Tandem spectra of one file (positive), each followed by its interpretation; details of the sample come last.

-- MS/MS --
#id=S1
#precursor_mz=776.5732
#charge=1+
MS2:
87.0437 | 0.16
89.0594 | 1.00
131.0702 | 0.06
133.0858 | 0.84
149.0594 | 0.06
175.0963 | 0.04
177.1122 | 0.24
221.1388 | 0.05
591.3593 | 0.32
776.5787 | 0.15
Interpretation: Tentative composition C38H82NO14+. Class: Organooxygen compounds. Retention 11.9 min.
Possible structures for C38H78O14 [M+NH4]+ (probability): 42% CCCCCCCCCCCCOCCOCCOCCOCCOCCOCCOCCOCCOCCOCCOCCOCCOCCO; 58% something else
Peak formulas, by exact mass: m/z 776.5787 C38H82NO14+ (precursor); m/z 591.3593 C26H55O14+ (C12H27N lost); m/z 221.1388 C10H21O5+; m/z 177.1122 C8H17O4+; m/z 175.0963 C8H15O4+; m/z 149.0594 C9H9O2+; m/z 133.0858 C6H13O3+; m/z 131.0702 C6H11O3+; m/z 89.0594 C4H9O2+; m/z 87.0437 C4H7O2+

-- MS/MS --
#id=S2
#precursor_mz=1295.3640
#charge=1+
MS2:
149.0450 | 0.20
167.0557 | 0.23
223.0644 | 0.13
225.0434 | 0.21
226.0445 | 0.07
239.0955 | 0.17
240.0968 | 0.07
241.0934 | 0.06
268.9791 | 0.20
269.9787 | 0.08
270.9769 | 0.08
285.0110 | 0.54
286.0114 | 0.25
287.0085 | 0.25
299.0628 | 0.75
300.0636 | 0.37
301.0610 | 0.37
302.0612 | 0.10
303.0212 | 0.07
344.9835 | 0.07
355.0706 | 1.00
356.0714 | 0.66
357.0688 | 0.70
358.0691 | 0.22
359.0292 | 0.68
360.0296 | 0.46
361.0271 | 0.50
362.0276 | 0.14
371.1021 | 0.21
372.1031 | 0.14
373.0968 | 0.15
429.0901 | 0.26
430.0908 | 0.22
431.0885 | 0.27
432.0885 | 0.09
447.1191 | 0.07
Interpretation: Reads as siloxane background ion. Retention 11.9 min.

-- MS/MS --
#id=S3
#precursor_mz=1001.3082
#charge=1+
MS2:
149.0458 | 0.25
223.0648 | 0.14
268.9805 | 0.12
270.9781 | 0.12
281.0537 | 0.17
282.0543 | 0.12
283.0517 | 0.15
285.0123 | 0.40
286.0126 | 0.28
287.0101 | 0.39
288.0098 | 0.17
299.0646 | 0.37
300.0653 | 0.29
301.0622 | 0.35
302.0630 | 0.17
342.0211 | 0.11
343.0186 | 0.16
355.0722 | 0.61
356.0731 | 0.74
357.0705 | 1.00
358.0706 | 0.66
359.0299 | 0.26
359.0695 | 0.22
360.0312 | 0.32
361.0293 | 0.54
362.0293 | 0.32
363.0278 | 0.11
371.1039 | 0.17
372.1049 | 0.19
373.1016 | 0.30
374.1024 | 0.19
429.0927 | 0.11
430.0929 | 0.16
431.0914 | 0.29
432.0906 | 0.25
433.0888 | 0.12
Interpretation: Low-mass fragments fit 149.0458 C6H5N4O+. Retention 11.9 min.

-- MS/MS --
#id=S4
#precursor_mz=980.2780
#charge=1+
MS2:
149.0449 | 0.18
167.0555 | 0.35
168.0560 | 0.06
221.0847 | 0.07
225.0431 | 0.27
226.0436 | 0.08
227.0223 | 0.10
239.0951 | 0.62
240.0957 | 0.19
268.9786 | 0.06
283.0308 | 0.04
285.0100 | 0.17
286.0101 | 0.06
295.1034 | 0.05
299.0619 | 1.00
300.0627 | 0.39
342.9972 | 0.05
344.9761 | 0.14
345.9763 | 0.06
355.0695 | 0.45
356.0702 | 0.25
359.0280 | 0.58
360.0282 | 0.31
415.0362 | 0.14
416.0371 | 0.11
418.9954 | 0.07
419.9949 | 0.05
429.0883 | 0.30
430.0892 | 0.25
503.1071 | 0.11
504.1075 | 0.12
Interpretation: Reads as siloxane background ion. Retention 11.9 min.

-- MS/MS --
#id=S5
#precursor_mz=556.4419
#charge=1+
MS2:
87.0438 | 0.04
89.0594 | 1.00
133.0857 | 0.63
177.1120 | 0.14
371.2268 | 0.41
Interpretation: Likely Octaethylene glycol monododecyl ether, CCCCCCCCCCCCOCCOCCOCCOCCOCCOCCOCCOCCO or a close isomer (C28H58O9, [M+NH4]+). Class: Organooxygen compounds. Retention 11.9 min.
Possible structures for C28H58O9 [M+NH4]+ (probability): 75% Octaethylene glycol monododecyl ether, CCCCCCCCCCCCOCCOCCOCCOCCOCCOCCOCCOCCO; 25% something else
Peak formulas, by exact mass: m/z 371.2268 C16H35O9+ (C12H27N lost); m/z 177.1120 C8H17O4+; m/z 133.0857 C6H13O3+; m/z 89.0594 C4H9O2+; m/z 87.0438 C4H7O2+

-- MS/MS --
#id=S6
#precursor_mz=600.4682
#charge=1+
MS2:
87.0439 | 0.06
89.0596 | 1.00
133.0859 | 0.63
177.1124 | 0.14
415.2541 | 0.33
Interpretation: Likely Polidocanol, CCCCCCCCCCCCOCCOCCOCCOCCOCCOCCOCCOCCOCCO or a close isomer (C30H62O10, [M+NH4]+). Class: Organooxygen compounds. Retention 11.9 min.
Possible structures for C30H62O10 [M+NH4]+ (probability): 86% Polidocanol, CCCCCCCCCCCCOCCOCCOCCOCCOCCOCCOCCOCCOCCO; 14% something else
Peak formulas, by exact mass: m/z 415.2541 C18H39O10+ (C12H27N lost); m/z 177.1124 C8H17O4+; m/z 133.0859 C6H13O3+; m/z 89.0596 C4H9O2+; m/z 87.0439 C4H7O2+

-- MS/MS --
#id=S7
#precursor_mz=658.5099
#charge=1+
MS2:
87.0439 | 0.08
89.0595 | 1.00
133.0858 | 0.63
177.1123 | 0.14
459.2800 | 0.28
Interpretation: Ion C33H72NO11+, likely [M+NH4]+ of C33H68O11; structure open. Class: Organooxygen compounds. Retention 12.0 min.
Possible structures for C33H68O11 [M+NH4]+ (probability): 23% C13-Alcohol-10-ethoxylate, CCCCCCCCCCCCCOCCOCCOCCOCCOCCOCCOCCOCCOCCOCCO; 20% CCCCCCCCCCCC(C)OCCOCCOCCOCCOCCOCCOCCOCCOCCOCCO; 5% CC(C)CCCCCCCCCCOCCOCCOCCOCCOCCOCCOCCOCCOCCOCCO; 52% something else
Peak formulas, by exact mass: m/z 459.2800 C20H43O11+ (C13H29N lost); m/z 177.1123 C8H17O4+; m/z 133.0858 C6H13O3+; m/z 89.0595 C4H9O2+; m/z 87.0439 C4H7O2+

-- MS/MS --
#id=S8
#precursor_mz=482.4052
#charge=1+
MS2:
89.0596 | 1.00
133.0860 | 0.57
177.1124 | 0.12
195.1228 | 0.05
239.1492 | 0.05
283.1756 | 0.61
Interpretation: Ion C25H56NO7+, likely [M+NH4]+ of C25H52O7; structure open. Class: Organooxygen compounds. Retention 12.0 min.
Possible structures for C25H52O7 [M+NH4]+ (probability): 27% CCCCCCCCCCCCCOCCOCCOCCOCCOCCOCCO; 8% CCCCCCCCCCCC(C)OCCOCCOCCOCCOCCOCCO (in silico); 65% something else
Peak formulas, by exact mass: m/z 283.1756 C12H27O7+ (C13H29N lost); m/z 239.1492 C10H23O6+; m/z 195.1228 C8H19O5+

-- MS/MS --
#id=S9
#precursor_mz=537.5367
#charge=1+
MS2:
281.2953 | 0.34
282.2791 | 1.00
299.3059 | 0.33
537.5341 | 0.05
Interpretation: Likely N-[2-(hexadecanoylamino)ethyl]hexadecanamide, CCCCCCCCCCCCCCCC(=O)NCCNC(=O)CCCCCCCCCCCCCCC or a close isomer (C34H68N2O2, [M+H]+). Class: Fatty Acyls. Retention 12.0 min.
Possible structures for C34H68N2O2 [M+H]+ (probability): 73% N-[2-(hexadecanoylamino)ethyl]hexadecanamide, CCCCCCCCCCCCCCCC(=O)NCCNC(=O)CCCCCCCCCCCCCCC; 4% 2-hexyl-N-[2-(2-hexyldecanoylamino)ethyl]decanamide, CCCCCCCCC(CCCCCC)C(=O)NCCNC(=O)C(CCCCCC)CCCCCCCC; 23% something else
Peak formulas, by exact mass: m/z 537.5341 C34H69N2O2+ (precursor); m/z 299.3059 C18H39N2O+; m/z 282.2791 C18H36NO+; m/z 281.2953 C18H37N2+

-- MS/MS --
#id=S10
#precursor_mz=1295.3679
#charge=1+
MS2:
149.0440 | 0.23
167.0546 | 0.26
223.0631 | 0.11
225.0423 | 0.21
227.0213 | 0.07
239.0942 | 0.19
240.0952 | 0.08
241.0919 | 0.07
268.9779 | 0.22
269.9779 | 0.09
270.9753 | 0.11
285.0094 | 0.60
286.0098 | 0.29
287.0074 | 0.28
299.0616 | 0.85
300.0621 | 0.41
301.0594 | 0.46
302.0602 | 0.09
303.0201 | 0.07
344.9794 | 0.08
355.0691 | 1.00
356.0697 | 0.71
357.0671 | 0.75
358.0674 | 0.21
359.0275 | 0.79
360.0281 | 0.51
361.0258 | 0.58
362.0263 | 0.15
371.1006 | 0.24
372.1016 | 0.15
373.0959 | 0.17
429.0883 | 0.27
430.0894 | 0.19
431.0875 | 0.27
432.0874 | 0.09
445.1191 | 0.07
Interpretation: Reads as siloxane background ion. Retention 12.0 min.

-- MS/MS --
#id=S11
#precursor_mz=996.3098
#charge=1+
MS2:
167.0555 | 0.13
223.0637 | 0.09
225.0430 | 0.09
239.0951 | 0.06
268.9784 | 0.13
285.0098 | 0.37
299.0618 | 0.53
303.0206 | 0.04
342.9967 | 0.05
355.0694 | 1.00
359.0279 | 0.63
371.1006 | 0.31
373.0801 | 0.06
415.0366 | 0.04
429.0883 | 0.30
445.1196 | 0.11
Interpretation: Reads as siloxane background ion. Retention 12.0 min.

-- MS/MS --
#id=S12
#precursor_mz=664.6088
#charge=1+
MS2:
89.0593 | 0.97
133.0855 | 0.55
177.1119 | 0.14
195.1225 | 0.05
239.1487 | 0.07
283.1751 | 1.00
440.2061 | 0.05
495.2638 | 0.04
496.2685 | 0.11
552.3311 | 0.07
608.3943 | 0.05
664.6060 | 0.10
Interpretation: Tentative composition C38H82NO7+. Retention 12.0 min.
Possible structures for C38H78O7 [M+NH4]+ (probability): 13% CCCCCCCCCCCCCOCCOCCOCCOCCOCCOCCOCCCCCCCCCCCCC; 6% CCCCCCCCCCCCCCCCCCCCCCCCCCOCCOCCOCCOCCOCCOCCO (in silico); 81% something else
Peak formulas, by exact mass: m/z 664.6060 C38H82NO7+ (precursor); m/z 283.1751 C12H27O7+; m/z 239.1487 C10H23O6+; m/z 195.1225 C8H19O5+

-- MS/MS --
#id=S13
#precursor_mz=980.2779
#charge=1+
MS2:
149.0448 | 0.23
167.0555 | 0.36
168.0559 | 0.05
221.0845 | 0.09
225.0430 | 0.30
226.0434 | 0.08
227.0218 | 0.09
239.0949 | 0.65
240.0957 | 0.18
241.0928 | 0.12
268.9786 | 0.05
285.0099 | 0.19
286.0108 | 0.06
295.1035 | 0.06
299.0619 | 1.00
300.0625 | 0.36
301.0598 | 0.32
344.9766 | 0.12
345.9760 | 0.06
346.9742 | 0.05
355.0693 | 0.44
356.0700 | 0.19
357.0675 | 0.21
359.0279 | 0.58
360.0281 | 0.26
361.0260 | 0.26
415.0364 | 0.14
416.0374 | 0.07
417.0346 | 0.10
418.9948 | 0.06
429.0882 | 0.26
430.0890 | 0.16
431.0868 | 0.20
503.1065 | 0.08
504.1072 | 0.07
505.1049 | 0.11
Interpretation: Reads as siloxane background ion. Retention 12.0 min.

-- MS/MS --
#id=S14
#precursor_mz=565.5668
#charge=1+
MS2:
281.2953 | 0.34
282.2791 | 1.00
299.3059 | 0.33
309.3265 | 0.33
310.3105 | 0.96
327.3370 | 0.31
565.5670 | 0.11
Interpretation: Tentatively N-[2-(hexadecanoylamino)ethyl]octadecanamide, CCCCCCCCCCCCCCCCCC(=O)NCCNC(=O)CCCCCCCCCCCCCCC or a related isomer (C36H72N2O2, [M+H]+). Class: Fatty Acyls. Retention 12.0 min.
Possible structures for C36H72N2O2 [M+H]+ (probability): 65% N-[2-(hexadecanoylamino)ethyl]octadecanamide, CCCCCCCCCCCCCCCCCC(=O)NCCNC(=O)CCCCCCCCCCCCCCC; 35% something else
Peak formulas, by exact mass: m/z 565.5670 C36H73N2O2+ (precursor); m/z 327.3370 C20H43N2O+; m/z 310.3105 C20H40NO+; m/z 309.3265 C20H41N2+; m/z 299.3059 C18H39N2O+; m/z 282.2791 C18H36NO+; m/z 281.2953 C18H37N2+

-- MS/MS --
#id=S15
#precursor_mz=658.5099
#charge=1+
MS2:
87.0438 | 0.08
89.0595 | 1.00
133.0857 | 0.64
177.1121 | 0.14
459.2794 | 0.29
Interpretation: Ion C33H72NO11+, likely [M+NH4]+ of C33H68O11; structure open. Class: Organooxygen compounds. Retention 12.0 min.
Possible structures for C33H68O11 [M+NH4]+ (probability): 23% C13-Alcohol-10-ethoxylate, CCCCCCCCCCCCCOCCOCCOCCOCCOCCOCCOCCOCCOCCOCCO; 20% CCCCCCCCCCCC(C)OCCOCCOCCOCCOCCOCCOCCOCCOCCOCCO; 5% CC(C)CCCCCCCCCCOCCOCCOCCOCCOCCOCCOCCOCCOCCOCCO; 52% something else
Peak formulas, by exact mass: m/z 459.2794 C20H43O11+ (C13H29N lost); m/z 177.1121 C8H17O4+; m/z 133.0857 C6H13O3+; m/z 89.0595 C4H9O2+; m/z 87.0438 C4H7O2+

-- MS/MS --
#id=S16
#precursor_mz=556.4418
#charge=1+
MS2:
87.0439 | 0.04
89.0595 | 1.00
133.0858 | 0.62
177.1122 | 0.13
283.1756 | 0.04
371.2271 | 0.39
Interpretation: Likely Octaethylene glycol monododecyl ether, CCCCCCCCCCCCOCCOCCOCCOCCOCCOCCOCCOCCO or a close isomer (C28H58O9, [M+NH4]+). Class: Organooxygen compounds. Retention 12.0 min.
Possible structures for C28H58O9 [M+NH4]+ (probability): 71% Octaethylene glycol monododecyl ether, CCCCCCCCCCCCOCCOCCOCCOCCOCCOCCOCCOCCO; 29% something else
Peak formulas, by exact mass: m/z 371.2271 C16H35O9+ (C12H27N lost); m/z 283.1756 C12H27O7+; m/z 177.1122 C8H17O4+; m/z 133.0858 C6H13O3+; m/z 89.0595 C4H9O2+; m/z 87.0439 C4H7O2+

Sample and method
Sample origin: Amycolatopsis japonicum
Mass spectrometer: Orbitrap ID-X
Study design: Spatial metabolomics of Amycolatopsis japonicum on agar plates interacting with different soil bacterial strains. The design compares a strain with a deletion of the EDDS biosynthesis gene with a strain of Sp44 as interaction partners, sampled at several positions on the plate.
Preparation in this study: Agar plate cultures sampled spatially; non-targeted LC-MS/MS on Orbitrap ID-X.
Sample: setting: agar plate
Dataset: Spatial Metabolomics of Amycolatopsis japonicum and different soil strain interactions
